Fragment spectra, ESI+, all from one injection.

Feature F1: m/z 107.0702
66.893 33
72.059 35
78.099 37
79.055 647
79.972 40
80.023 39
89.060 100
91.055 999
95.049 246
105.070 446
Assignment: Composition C4H11O3+; not identified further. This scan alone may not settle the call. Much of the strong signal is not assigned to this ion. Retention 7.8 min.

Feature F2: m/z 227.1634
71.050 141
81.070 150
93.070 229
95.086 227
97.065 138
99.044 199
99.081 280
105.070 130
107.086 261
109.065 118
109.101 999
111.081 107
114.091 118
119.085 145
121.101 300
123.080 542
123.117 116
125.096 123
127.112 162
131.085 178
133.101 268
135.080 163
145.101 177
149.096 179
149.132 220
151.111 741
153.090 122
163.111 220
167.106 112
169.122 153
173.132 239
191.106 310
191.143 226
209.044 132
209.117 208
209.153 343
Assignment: Ion C13H23O3+, likely [M+H]+ of C13H22O3; structure open. Retention 7.6 min.
Chance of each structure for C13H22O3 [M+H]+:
- 19% 6,6-dimethyl-2,5,10-undecanetrione, CC(=O)CCCC(C)(C)C(=O)CCC(C)=O
- 81% not listed
Fragment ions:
- 71.050 C4H7O+ (loss of C9H16O2)
- 81.070 C6H9+ (loss of C7H14O3)
- 93.070 C7H9+ (loss of C6H14O3)
- 95.086 C7H11+ (loss of C6H12O3)
- 97.065 C6H9O+ (loss of C7H14O2)
- 99.044 C5H7O2+ (loss of C8H16O)
- 99.081 C6H11O+ (loss of C7H12O2)
- 105.070 C8H9+ (loss of C5H14O3)
- 107.086 C8H11+ (loss of C5H12O3)
- 109.065 C7H9O+ (loss of C6H14O2)
- 109.101 C8H13+ (loss of C5H10O3)
- 111.081 C7H11O+ (loss of C6H12O2)
- 119.085 C9H11+ (loss of C4H12O3)
- 121.101 C9H13+ (loss of C4H10O3)
- 123.080 C8H11O+ (loss of C5H12O2)
- 123.117 C9H15+ (loss of C4H8O3)
- 125.096 C8H13O+ (loss of C5H10O2)
- 127.112 C8H15O+ (loss of C5H8O2)
- 131.085 C10H11+ (loss of C3H12O3)
- 133.101 C10H13+ (loss of C3H10O3)
- 145.101 C11H13+ (loss of C2H10O3)
- 149.096 C10H13O+ (loss of C3H10O2)
- 149.132 C11H17+ (loss of C2H6O3)
- 151.111 C10H15O+ (loss of C3H8O2)
- 153.090 C9H13O2+ (loss of C4H10O)
- 163.111 C11H15O+ (loss of C2H8O2)
- 167.106 C10H15O2+ (loss of C3H8O)
- 169.122 C10H17O2+ (loss of C3H6O)
- 173.132 C13H17+ (loss of 3 H2O)
- 191.143 C13H19O+ (loss of 2 H2O)
- 209.153 C13H21O2+ (loss of H2O)

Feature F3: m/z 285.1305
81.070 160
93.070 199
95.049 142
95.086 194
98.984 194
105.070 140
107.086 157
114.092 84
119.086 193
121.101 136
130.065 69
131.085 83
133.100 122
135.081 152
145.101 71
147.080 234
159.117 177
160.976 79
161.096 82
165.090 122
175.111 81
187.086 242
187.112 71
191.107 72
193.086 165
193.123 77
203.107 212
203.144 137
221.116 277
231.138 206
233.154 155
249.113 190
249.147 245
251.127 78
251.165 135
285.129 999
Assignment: Composition C12H22NaO6+; not identified further. Another ion of the same compound would help confirm this. Retention 7.8 min.
Fragment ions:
- 81.070 C6H9+
- 93.070 C7H9+ (loss of C5H13NaO6)
- 95.049 C6H7O+ (loss of C6H15NaO5)
- 95.086 C7H11+ (loss of C5H11NaO6)
- 105.070 C8H9+ (loss of C4H13NaO6)
- 107.086 C8H11+ (loss of C4H11NaO6)
- 119.086 C9H11+ (loss of C3H11NaO6)
- 121.101 C9H13+ (loss of C3H9NaO6)
- 131.085 C10H11+ (loss of C2H11NaO6)
- 133.100 C10H13+ (loss of C2H9NaO6)
- 135.081 C9H11O+ (loss of C3H11NaO5)
- 145.101 C11H13+ (loss of CH9NaO6)
- 147.080 C10H11O+ (loss of C2H11NaO5)
- 161.096 C11H13O+ (loss of CH9NaO5)
- 165.090 C10H13O2+ (loss of C2H9NaO4)
- 191.107 C12H15O2+ (loss of H7NaO4)
- 193.086 C11H13O3+ (loss of CH9NaO3)
- 193.123 C12H17O2+ (loss of H5NaO4)
- 285.129 C12H22NaO6+ (precursor)

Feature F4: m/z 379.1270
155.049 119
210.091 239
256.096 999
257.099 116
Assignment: Candidate ion formulas, none certain: C13H23N4O7S+ 0.13. Retention 7.7 min.

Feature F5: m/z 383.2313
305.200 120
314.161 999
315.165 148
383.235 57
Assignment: Ion C23H31N2O3+, likely [M+H]+ of C23H30N2O3; structure open. This scan alone may not settle the call. Retention 7.7 min.
Chance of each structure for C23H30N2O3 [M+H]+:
- 14% C=CC(C)(C)c1[nH]c2cccc3c2c1CC1N(C)CC(C)C(OC(C)=O)C31O (in silico)
- 86% not listed
Fragment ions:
- 305.200 C21H25N2+ (loss of C2H6O3)
- 314.161 C18H22N2O3+•
- 383.235 C23H31N2O3+ (precursor)

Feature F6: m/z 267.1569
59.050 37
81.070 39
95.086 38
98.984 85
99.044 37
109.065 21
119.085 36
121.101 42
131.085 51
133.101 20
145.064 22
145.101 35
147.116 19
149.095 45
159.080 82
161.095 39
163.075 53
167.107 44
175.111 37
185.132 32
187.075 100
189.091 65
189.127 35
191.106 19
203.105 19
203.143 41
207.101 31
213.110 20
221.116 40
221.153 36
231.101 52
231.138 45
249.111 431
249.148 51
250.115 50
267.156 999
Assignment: Neutral losses: H2O to 249.148. Fragments with one fitting formula: 145.101 C11H13+, 131.085 C10H11+, 121.101 C9H13+, 119.085 C9H11+, 99.044 C5H7O2+, 95.086 C7H11+, 81.070 C6H9+, 59.050 C3H7O+. Retention 7.7 min.

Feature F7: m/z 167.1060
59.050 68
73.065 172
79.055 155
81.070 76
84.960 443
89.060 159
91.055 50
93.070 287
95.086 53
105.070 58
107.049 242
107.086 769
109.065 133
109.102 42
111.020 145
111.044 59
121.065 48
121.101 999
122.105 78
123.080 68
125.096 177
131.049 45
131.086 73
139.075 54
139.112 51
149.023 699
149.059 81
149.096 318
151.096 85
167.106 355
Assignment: Ion C10H15O2+, likely [M+H]+ of C10H14O2; structure open. Retention 7.8 min.
Chance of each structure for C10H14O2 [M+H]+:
- 35% C=C(C)C1CC(=O)C2(C)OC2C1
- 11% Nepetalactone, CC1=COC(=O)C2C(C)CCC12
- 7% Wine lactone, CC1=CC2OC(=O)C(C)C2CC1
- 47% not listed
Fragment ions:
- 59.050 C3H7O+ (loss of C7H8O)
- 73.065 C4H9O+ (loss of C6H6O)
- 79.055 C6H7+ (loss of C4H8O2)
- 81.070 C6H9+ (loss of C4H6O2)
- 91.055 C7H7+ (loss of C3H8O2)
- 93.070 C7H9+ (loss of C3H6O2)
- 95.086 C7H11+ (loss of C3H4O2)
- 105.070 C8H9+ (loss of C2H6O2)
- 107.049 C7H7O+ (loss of C3H8O)
- 107.086 C8H11+ (loss of C2H4O2)
- 109.065 C7H9O+ (loss of C3H6O)
- 109.102 C8H13+ (loss of C2H2O2)
- 111.044 C6H7O2+ (loss of C4H8)
- 121.065 C8H9O+ (loss of C2H6O)
- 121.101 C9H13+ (loss of CH2O2)
- 123.080 C8H11O+ (loss of C2H4O)
- 125.096 C8H13O+ (loss of C2H2O)
- 131.086 C10H11+ (loss of 2 H2O)
- 139.075 C8H11O2+ (loss of C2H4)
- 139.112 C9H15O+ (loss of CO)
- 149.096 C10H13O+ (loss of H2O)
- 167.106 C10H15O2+ (precursor)

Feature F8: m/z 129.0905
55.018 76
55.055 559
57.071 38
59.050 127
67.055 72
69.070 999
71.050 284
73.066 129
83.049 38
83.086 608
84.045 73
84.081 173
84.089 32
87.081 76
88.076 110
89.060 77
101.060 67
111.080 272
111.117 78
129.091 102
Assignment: Neutral losses: H2O to 111.080, CH2O2 to 83.086, C2H4O2 to 69.070. Fragments with one fitting formula: 111.080 C7H11O+, 101.060 C5H9O2+, 89.060 C4H9O2+, 88.076 C4H10NO+, 87.081 C5H11O+, 84.081 C5H10N+, 84.045 C4H6NO+, 83.086 C6H11+, 71.050 C4H7O+, 69.070 C5H9+, 67.055 C5H7+, 59.050 C3H7O+, 55.018 C3H3O+. Retention 7.7 min.

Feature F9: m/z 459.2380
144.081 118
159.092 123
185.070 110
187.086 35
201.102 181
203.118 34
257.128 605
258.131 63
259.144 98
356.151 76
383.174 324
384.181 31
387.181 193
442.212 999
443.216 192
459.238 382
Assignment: Neutral losses: NH3 to 442.212. Candidate ion formulas, none certain: C27H31N4O3+ 0.80. Top candidate: [M+H]+ of C27H30N4O3. Under C27H31N4O3+: fragments: 442.212 C27H28N3O3+, 387.181 C23H23N4O2+, 383.174 C25H23N2O2+, 259.144 C15H19N2O2+, 257.128 C15H17N2O2+, 201.102 C12H13N2O+, 185.070 C11H9N2O+, 159.092 C10H11N2+, 144.081 C10H10N+. Retention 7.7 min.

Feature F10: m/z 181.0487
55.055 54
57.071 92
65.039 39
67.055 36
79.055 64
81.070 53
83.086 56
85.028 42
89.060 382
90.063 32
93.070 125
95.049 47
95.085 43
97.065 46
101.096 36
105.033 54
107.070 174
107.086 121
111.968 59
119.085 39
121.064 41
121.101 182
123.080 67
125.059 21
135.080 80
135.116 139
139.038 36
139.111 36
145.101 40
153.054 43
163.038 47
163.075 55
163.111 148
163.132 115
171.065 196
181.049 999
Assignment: Ion formula probably C9H9O4+. Retention 7.7 min.

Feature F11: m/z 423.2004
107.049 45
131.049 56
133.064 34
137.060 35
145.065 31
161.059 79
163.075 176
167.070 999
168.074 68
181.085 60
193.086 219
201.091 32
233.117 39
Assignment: Tentatively 5,5'-Dimethoxysecoisolariciresinol, COc1cc(CC(CO)C(CO)Cc2cc(OC)c(O)c(OC)c2)cc(OC)c1O (C22H30O8, [M+H]+). Retention 7.7 min.
Chance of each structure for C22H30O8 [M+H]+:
- 56% 5,5'-Dimethoxysecoisolariciresinol, COc1cc(CC(CO)C(CO)Cc2cc(OC)c(O)c(OC)c2)cc(OC)c1O
- 4% COc1cc(CC(O)C(O)CC(O)CCc2cc(OC)c(O)c(OC)c2)ccc1O
- 40% not listed
Fragment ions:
- 107.049 C7H7O+
- 131.049 C9H7O+
- 161.059 C10H9O2+
- 163.075 C10H11O2+
- 167.070 C9H11O3+
- 181.085 C10H13O3+
- 193.086 C11H13O3+

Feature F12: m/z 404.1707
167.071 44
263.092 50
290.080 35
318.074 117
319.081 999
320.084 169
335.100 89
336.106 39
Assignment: Candidate ion formulas, none certain: C21H26NO7+ 0.12. Retention 7.6 min.

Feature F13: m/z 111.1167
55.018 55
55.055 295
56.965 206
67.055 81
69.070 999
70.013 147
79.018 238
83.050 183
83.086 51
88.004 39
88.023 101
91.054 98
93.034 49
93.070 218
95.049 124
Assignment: Ion formula probably C8H15+. This scan alone may not settle the call. Retention 7.7 min.
Fragment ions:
- 55.055 C4H7+ (loss of C4H8)
- 67.055 C5H7+ (loss of C3H8)
- 69.070 C5H9+ (loss of C3H6)
- 83.086 C6H11+ (loss of C2H4)

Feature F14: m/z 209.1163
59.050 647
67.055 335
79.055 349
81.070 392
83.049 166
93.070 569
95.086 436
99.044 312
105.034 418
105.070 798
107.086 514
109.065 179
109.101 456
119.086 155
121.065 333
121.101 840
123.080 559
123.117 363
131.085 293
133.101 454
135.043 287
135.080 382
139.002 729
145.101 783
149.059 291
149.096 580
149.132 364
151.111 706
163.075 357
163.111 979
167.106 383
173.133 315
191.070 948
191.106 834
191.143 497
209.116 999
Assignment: Ion C12H17O3+, likely [M+H]+ of C12H16O3; structure open. Retention 7.8 min.
Fragment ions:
- 59.050 C3H7O+ (loss of C9H10O2)
- 67.055 C5H7+ (loss of C7H10O3)
- 79.055 C6H7+ (loss of C6H10O3)
- 81.070 C6H9+ (loss of C6H8O3)
- 83.049 C5H7O+ (loss of C7H10O2)
- 93.070 C7H9+ (loss of C5H8O3)
- 95.086 C7H11+ (loss of C5H6O3)
- 99.044 C5H7O2+ (loss of C7H10O)
- 105.034 C7H5O+ (loss of C5H12O2)
- 105.070 C8H9+ (loss of C4H8O3)
- 107.086 C8H11+ (loss of C4H6O3)
- 109.065 C7H9O+ (loss of C5H8O2)
- 109.101 C8H13+ (loss of C4H4O3)
- 119.086 C9H11+ (loss of C3H6O3)
- 121.065 C8H9O+ (loss of C4H8O2)
- 121.101 C9H13+ (loss of C3H4O3)
- 123.080 C8H11O+ (loss of C4H6O2)
- 123.117 C9H15+ (loss of C3H2O3)
- 131.085 C10H11+ (loss of C2H6O3)
- 133.101 C10H13+ (loss of C2H4O3)
- 135.043 C8H7O2+ (loss of C4H10O)
- 135.080 C9H11O+ (loss of C3H6O2)
- 145.101 C11H13+ (loss of CH2O2 + H2O)
- 149.059 C9H9O2+ (loss of C3H8O)
- 149.096 C10H13O+ (loss of C2H4O2)
- 151.111 C10H15O+ (loss of C2H2O2)
- 163.075 C10H11O2+ (loss of C2H6O)
- 163.111 C11H15O+ (loss of CH2O2)
- 167.106 C10H15O2+ (loss of C2H2O)
- 191.106 C12H15O2+ (loss of H2O)
- 209.116 C12H17O3+ (precursor)

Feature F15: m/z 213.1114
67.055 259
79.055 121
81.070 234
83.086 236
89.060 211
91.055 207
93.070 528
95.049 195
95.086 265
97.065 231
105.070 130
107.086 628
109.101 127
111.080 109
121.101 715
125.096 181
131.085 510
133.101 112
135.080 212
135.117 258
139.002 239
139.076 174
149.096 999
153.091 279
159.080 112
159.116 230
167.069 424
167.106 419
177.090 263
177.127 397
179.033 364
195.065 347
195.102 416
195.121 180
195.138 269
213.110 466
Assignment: Ion C11H17O4+, likely [M+H]+ of C11H16O4; structure open. Retention 7.7 min.
Fragment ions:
- 67.055 C5H7+ (loss of C6H10O4)
- 79.055 C6H7+ (loss of C5H10O4)
- 81.070 C6H9+ (loss of C5H8O4)
- 83.086 C6H11+ (loss of C5H6O4)
- 89.060 C4H9O2+ (loss of C7H8O2)
- 91.055 C7H7+ (loss of C4H10O4)
- 93.070 C7H9+ (loss of C4H8O4)
- 95.049 C6H7O+ (loss of C5H10O3)
- 95.086 C7H11+ (loss of C4H6O4)
- 97.065 C6H9O+ (loss of C5H8O3)
- 105.070 C8H9+ (loss of C3H8O4)
- 107.086 C8H11+ (loss of C3H6O4)
- 109.101 C8H13+ (loss of C3H4O4)
- 111.080 C7H11O+ (loss of C4H6O3)
- 121.101 C9H13+ (loss of C2H4O4)
- 125.096 C8H13O+ (loss of C3H4O3)
- 131.085 C10H11+ (loss of CH6O4)
- 133.101 C10H13+ (loss of CH4O4)
- 135.080 C9H11O+ (loss of C2H6O3)
- 135.117 C10H15+ (loss of CH2O4)
- 139.076 C8H11O2+ (loss of C3H6O2)
- 149.096 C10H13O+ (loss of CH2O2 + H2O)
- 153.091 C9H13O2+ (loss of C2H4O2)
- 159.080 C11H11O+ (loss of 3 H2O)
- 167.069 C9H11O3+ (loss of C2H6O)
- 167.106 C10H15O2+ (loss of CH2O2)
- 177.090 C11H13O2+ (loss of 2 H2O)
- 195.102 C11H15O3+ (loss of H2O)
- 213.110 C11H17O4+ (precursor)

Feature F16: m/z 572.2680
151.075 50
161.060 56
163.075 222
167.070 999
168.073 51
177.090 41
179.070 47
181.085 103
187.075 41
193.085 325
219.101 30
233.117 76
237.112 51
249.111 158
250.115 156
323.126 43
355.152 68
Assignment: Tentatively Ssioriside, COc1cc(CC(CO)C(COC2OCC(O)C(O)C2O)Cc2cc(OC)c(O)c(OC)c2)cc(OC)c1O or a related isomer (C27H38O12, [M+NH4]+). Class: Lignan glycosides. Retention 7.7 min.
Chance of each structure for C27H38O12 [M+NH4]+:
- 68% Ssioriside, COc1cc(CC(CO)C(COC2OCC(O)C(O)C2O)Cc2cc(OC)c(O)c(OC)c2)cc(OC)c1O
- 32% not listed
Fragment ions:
- 151.075 C9H11O2+
- 161.060 C10H9O2+
- 163.075 C10H11O2+
- 167.070 C9H11O3+
- 177.090 C11H13O2+
- 179.070 C10H11O3+
- 181.085 C10H13O3+
- 187.075 C12H11O2+
- 193.085 C11H13O3+
- 233.117 C14H17O3+
- 237.112 C13H17O4+
- 249.111 C14H17O4+

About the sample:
Organisms in the study include: Bacteria, Fungi
Instrument: Q Exactive Plus
Material: building material coupon swab
Setting: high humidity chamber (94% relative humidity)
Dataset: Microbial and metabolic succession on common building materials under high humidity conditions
Keywords: metabolomics, built environment
MassIVE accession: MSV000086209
